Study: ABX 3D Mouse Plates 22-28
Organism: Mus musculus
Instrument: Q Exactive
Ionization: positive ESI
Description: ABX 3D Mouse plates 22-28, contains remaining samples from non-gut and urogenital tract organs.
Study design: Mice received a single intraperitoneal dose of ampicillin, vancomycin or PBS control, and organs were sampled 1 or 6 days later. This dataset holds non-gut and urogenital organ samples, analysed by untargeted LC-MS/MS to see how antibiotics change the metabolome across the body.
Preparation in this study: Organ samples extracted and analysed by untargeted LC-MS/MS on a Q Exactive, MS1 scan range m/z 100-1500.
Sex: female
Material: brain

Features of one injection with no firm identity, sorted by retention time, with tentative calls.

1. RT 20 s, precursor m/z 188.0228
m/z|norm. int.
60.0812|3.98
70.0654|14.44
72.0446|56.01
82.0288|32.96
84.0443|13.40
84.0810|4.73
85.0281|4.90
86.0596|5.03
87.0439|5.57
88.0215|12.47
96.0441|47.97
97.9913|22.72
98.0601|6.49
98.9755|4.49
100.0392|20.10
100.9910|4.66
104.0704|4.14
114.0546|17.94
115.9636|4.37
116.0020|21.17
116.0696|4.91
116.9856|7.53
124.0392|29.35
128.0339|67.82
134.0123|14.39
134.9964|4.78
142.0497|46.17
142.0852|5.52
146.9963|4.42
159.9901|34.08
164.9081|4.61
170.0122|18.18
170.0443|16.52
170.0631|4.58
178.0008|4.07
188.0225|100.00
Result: Precursor loses H2O to 170.0122. Fragments with one fitting formula: 128.0339 C5H6NO3+, 124.0392 C6H6NO2+, 114.0546 C5H8NO2+, 100.0392 C4H6NO2+, 96.0441 C5H6NO+, 85.0281 C4H5O2+, 84.0443 C4H6NO+, 82.0288 C4H4NO+, 72.0446 C3H6NO+. Possible markers: 84.0443 (glutamate or glutamine fragment). No formula scored well. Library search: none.

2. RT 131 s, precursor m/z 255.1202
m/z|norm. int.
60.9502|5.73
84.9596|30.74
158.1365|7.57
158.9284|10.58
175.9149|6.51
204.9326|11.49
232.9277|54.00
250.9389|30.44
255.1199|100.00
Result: Reads as inorganic or metal-containing ion. (p = 0.80)

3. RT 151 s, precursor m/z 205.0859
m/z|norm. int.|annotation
61.0104|6.02|
61.9591|5.51|
83.9447|5.66|
84.9597|44.53|
86.8760|5.93|
88.8875|6.65|
91.0539|8.11|C7H7+
102.9700|9.60|
116.0524|7.37|
117.0699|26.59|C9H9+ (C3H4O3 lost)
131.0490|14.55|C9H7O+ (C3H6O2 lost)
131.0853|27.27|C10H11+ (C2H2O3 lost)
133.0646|7.58|C9H9O+ (C3H4O2 lost)
145.0645|37.82|C10H9O+ (C2H4O2 lost)
154.9640|6.46|
159.0803|26.68|C11H11O+ (CH2O2 lost)
161.0590|10.19|C10H9O2+ (C2H4O lost)
163.0752|16.28|C10H11O2+ (C2H2O lost)
177.0904|9.35|C11H13O2+ (CO lost)
180.9285|6.77|
199.0314|7.38|
205.0858|100.00|precursor
Result: Ion formula probably C12H13O3+. (p = 0.82)

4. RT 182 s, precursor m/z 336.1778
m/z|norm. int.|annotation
90.9043|4.60|
93.9345|5.58|
162.9226|4.86|
292.1512|100.00|C14H23NNaO4+ (C2H4O lost)
336.1781|28.44|precursor
Result: Ion formula probably C16H27NNaO5+. (p = 0.90)

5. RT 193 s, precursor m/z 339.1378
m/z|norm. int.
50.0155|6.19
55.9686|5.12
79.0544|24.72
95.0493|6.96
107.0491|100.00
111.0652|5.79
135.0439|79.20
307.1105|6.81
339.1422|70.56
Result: Candidate ion formulas, none certain: C24H19O2+ (score 0.86, explains 87%). Under C24H19O2+: main product ions: 307.1105 C23H15O+, 135.0439 C8H7O2+, 107.0491 C7H7O+, 95.0493 C6H7O+, 79.0544 C6H7+. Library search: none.

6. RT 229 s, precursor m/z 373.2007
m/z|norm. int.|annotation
67.0544|56.02|C5H7+
91.9128|100.00|
93.0701|54.53|C7H9+
147.0802|50.24|C10H11O+
177.0916|56.81|C11H13O2+
205.0840|51.50|
373.2005|74.88|precursor
Result: C22H29O5+; most likely C22H28O5 as [M+H]+. No structure assigned. (p = 0.70).
Chance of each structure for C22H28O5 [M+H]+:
0.41 Prednylidene, C=C1CC2C3CCC4=CC(=O)C=CC4(C)C3C(O)CC2(C)C1(O)C(=O)CO
0.15 COC1=CC(C)C2CC3OC=CC4C(C)=C(OC)C(=O)C(C2(C)C1=O)C34C
0.07 CCOC(=O)CC1CCCC1=CCc1c(O)c2c(c(C)c1CC)COC2=O
0.04 CCC(=O)c1cc(OC)ccc1CCC1(C2CCCC2)CC(=O)CC(=O)O1
0.33 none of these

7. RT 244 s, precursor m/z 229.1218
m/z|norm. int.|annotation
88.8787|5.87|
102.9701|7.65|
107.0492|7.69|C7H7O+
169.1013|11.55|C13H13+ (C2H4O2 lost)
173.0601|45.95|C11H9O2+ (C4H8 lost)
229.1230|100.00|precursor
Result: C15H17O2+; most likely C15H16O2 as [M+H]+. No structure assigned. (p = 0.81)

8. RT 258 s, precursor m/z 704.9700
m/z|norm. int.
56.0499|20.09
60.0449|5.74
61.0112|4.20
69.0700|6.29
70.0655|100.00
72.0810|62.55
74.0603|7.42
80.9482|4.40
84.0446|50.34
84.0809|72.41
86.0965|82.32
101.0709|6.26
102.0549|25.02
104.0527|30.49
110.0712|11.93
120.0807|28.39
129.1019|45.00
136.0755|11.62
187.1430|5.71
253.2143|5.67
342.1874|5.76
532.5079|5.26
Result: Fragments with one fitting formula: 136.0755 C8H10NO+, 129.1019 C6H13N2O+, 120.0807 C8H10N+, 110.0712 C5H8N3+, 102.0549 C4H8NO2+, 101.0709 C4H9N2O+, 86.0965 C5H12N+, 84.0809 C5H10N+, 84.0446 C4H6NO+, 74.0603 C3H8NO+, 72.0810 C4H10N+, 70.0655 C4H8N+, 69.0700 C5H9+, 60.0449 C2H6NO+, 56.0499 C3H6N+. Possible markers: 120.0807 (phenylalanine immonium), 86.0965 (leucine or isoleucine immonium), 84.0809 (lysine or pipecolate immonium). No formula scored well. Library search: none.
